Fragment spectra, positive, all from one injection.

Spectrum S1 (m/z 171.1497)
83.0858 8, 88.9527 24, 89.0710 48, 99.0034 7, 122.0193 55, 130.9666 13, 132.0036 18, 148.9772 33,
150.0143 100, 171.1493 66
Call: Tentative composition C9H19N2O+. The call may need more than this one scan. Some main peaks are unassigned, so the spectrum may be mixed. RT = 3.0 min

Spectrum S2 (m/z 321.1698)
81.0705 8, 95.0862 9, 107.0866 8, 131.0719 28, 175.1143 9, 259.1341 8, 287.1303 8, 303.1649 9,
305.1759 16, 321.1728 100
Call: Small ions: 95.0862 C7H11+, 81.0705 C6H9+. Formula: undetermined. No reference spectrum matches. RT = 3.0 min

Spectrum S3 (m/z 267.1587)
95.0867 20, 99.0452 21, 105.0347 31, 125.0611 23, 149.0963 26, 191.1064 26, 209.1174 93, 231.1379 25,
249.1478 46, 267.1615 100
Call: Precursor loses H2O to 249.1478, 2 H2O to 231.1379. Small ions: 149.0963 C10H13O+. Formula: undetermined. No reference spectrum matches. RT = 2.7 min

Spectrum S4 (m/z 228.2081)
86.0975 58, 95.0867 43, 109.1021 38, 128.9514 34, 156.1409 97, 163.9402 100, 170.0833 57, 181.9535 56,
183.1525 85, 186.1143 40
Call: Tentative composition C12H26N3O+. A better scan would help confirm this. RT = 3.0 min

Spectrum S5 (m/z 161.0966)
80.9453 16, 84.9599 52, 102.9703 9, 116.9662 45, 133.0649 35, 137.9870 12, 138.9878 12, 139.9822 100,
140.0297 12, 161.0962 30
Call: Tentative composition C11H13O+. Possibly formed in the source. Some main peaks are unassigned, so the spectrum may be mixed. RT = 3.0 min

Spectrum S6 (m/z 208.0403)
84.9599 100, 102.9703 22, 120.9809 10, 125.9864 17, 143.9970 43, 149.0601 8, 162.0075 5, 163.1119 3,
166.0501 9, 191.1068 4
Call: Reads as calcium adduct ion (CaC7H10N3O2+). RT = 3.0 min

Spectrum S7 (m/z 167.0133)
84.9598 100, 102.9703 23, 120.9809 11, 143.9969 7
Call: Likely inorganic or metal-containing ion. RT = 3.0 min

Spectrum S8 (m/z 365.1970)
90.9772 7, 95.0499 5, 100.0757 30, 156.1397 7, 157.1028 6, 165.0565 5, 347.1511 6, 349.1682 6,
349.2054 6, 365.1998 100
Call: Small ions: 100.0757 C5H10NO+, 95.0499 C6H7O+. Formula: undetermined. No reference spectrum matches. RT = 2.9 min

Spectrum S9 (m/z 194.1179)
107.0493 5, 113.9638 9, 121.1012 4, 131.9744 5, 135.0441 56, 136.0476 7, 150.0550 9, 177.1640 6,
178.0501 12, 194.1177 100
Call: Ion C11H16NO2+, likely [M+H]+ of C11H15NO2; structure open. RT = 2.7 min.
Fragment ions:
- 107.0493 = C7H7O+ loss of C4H9NO
- 121.1012 = C9H13+ loss of C2H3NO2
- 135.0441 = C8H7O2+ loss of C3H9N
- 150.0550 = C8H8NO2+ loss of C3H8
- 194.1177 = precursor

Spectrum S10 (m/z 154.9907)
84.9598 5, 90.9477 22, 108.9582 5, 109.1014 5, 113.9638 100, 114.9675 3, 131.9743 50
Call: Likely inorganic or metal-containing ion. RT = 2.9 min

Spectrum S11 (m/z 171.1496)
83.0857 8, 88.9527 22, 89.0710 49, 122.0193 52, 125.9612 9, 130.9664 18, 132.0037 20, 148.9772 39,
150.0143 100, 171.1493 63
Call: Tentative composition C9H19N2O+. Possibly formed in the source. Some main peaks are unassigned, so the spectrum may be mixed. RT = 2.7 min

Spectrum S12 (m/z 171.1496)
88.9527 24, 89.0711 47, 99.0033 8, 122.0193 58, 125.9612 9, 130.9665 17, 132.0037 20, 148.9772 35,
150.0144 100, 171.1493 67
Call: Tentative composition C9H19N2O+. The call may need more than this one scan. Some main peaks are unassigned, so the spectrum may be mixed. RT = 2.9 min

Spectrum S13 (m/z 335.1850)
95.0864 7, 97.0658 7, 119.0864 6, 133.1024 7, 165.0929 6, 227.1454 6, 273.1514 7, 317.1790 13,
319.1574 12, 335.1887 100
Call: Small ions: 119.0864 C9H11+. Formula: undetermined. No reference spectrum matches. RT = 3.0 min

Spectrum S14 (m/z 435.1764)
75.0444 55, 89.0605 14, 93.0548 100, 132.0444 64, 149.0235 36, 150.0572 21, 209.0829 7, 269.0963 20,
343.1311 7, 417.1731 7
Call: Ion C21H27N2O8+, likely [M+H]+ of C21H26N2O8; structure open. Likely class: Benzene and substituted derivatives. RT = 3.0 min.
Candidates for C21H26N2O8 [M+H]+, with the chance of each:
- O=C(Nc1ccc(Cc2ccc(NC(=O)OCC(O)CO)cc2)cc1)OCC(O)CO (in silico), p=20%
- O=C(Nc1ccc(Cc2ccc(NC(=O)OC(CO)CO)cc2)cc1)OC(CO)CO, p=3%
- other, p=77%
Fragment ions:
- 75.0444 = C3H7O2+
- 89.0605 = C4H9O2+
- 93.0548 = C3H9O3+
- 132.0444 = C8H6NO+
- 149.0235 = C8H5O3+
- 269.0963 = C20H13O+

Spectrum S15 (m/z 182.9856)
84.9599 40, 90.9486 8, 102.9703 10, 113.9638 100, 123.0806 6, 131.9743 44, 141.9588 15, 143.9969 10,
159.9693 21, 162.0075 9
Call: Likely inorganic or metal-containing ion. RT = 2.6 min

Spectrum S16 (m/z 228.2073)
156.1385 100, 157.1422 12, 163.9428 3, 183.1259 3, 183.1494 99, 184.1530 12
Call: Tentative composition C12H26N3O+. A better scan would help confirm this. RT = 2.9 min.
Fragment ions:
- 156.1385 = C9H18NO+ loss of C3H8N2
- 183.1494 = C10H19N2O+ loss of C2H7N

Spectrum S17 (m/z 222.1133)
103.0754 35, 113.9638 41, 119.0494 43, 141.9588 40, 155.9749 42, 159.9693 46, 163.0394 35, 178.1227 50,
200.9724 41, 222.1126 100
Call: Tentative composition C12H16NO3+. RT = 2.6 min

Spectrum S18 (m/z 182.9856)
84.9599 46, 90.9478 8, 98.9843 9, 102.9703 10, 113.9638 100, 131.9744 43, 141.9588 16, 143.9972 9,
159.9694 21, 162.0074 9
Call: Likely inorganic or metal-containing ion. RT = 2.8 min

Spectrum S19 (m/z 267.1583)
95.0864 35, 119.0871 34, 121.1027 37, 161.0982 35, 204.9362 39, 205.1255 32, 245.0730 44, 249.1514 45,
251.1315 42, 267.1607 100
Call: Ion formula C15H23O4+; adduct and structure open. A better scan would help confirm this. RT = 2.8 min

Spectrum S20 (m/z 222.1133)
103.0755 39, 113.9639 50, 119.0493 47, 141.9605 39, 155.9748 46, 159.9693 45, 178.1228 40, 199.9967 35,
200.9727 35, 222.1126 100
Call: Ion formula C12H16NO3+; adduct and structure open. A better scan would help confirm this. RT = 2.7 min

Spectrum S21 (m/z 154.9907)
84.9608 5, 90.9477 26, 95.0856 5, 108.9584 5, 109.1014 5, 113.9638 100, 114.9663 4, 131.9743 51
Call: Reads as iron adduct ion (FeC4H7N2O+). RT = 3.0 min

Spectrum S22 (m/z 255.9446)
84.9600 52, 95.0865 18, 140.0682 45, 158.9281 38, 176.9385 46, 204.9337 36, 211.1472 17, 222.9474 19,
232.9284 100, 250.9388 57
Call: Likely inorganic or metal-containing ion. RT = 3.0 min

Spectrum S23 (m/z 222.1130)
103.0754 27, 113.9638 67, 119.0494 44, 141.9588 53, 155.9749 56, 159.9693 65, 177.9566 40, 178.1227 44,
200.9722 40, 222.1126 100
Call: Ion formula C12H16NO3+; adduct and structure open. A better scan would help confirm this. Some main peaks are unassigned, so the spectrum may be mixed. RT = 3.0 min

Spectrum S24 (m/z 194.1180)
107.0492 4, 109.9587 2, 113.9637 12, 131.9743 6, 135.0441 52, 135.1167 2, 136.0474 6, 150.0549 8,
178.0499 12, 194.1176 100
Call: Ion C11H16NO2+, likely [M+H]+ of C11H15NO2; structure open. RT = 3.0 min.
Fragment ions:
- 107.0492 = C7H7O+ loss of C4H9NO
- 135.0441 = C8H7O2+ loss of C3H9N
- 135.1167 = C10H15+ loss of CHNO2
- 150.0549 = C8H8NO2+ loss of C3H8
- 194.1176 = precursor

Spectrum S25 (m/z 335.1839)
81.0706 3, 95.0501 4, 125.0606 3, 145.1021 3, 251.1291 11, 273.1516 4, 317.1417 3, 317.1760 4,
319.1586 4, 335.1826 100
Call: Tentative composition C17H28NaO5+. Another ion of the same compound would help confirm this. RT = 2.9 min

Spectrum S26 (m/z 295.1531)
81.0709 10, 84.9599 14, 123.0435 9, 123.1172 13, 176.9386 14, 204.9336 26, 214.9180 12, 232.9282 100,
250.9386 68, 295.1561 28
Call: Ion C14H24NaO5+, likely [M+Na]+ of C14H24O5; structure open. Some main peaks are unassigned, so the spectrum may be mixed. RT = 2.9 min

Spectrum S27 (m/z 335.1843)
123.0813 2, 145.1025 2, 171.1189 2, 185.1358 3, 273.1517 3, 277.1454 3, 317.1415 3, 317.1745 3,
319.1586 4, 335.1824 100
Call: Tentative composition C17H28NaO5+. Another ion of the same compound would help confirm this. RT = 2.7 min

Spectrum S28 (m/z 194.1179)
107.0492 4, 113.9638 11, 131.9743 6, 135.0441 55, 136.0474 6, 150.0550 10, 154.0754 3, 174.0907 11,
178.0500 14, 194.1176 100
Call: Ion C11H16NO2+, likely [M+H]+ of C11H15NO2; structure open. RT = 2.8 min.
Fragment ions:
- 107.0492 = C7H7O+ loss of C4H9NO
- 135.0441 = C8H7O2+ loss of C3H9N
- 150.0550 = C8H8NO2+ loss of C3H8
- 194.1176 = precursor

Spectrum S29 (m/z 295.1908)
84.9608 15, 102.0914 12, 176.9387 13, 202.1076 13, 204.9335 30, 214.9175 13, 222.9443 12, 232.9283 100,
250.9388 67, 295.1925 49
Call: Tentative composition C17H27O4+. The call may need more than this one scan. Some main peaks are unassigned, so the spectrum may be mixed. RT = 2.8 min

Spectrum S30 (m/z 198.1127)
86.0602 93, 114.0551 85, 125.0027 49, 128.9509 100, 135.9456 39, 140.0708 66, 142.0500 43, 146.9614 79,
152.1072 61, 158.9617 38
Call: Tentative composition C10H16NO3+. The call may need more than this one scan. RT = 2.8 min

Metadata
Species: Zea mays with Bacillus subtilis
Acquired on: Q-Exactive
Preparation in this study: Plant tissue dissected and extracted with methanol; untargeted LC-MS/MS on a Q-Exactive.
Material: corn plant tissue
Treatment: Bacillus subtilis inoculation
Extract: methanol
Project: Corn-Bacillus Interaction V
Tags: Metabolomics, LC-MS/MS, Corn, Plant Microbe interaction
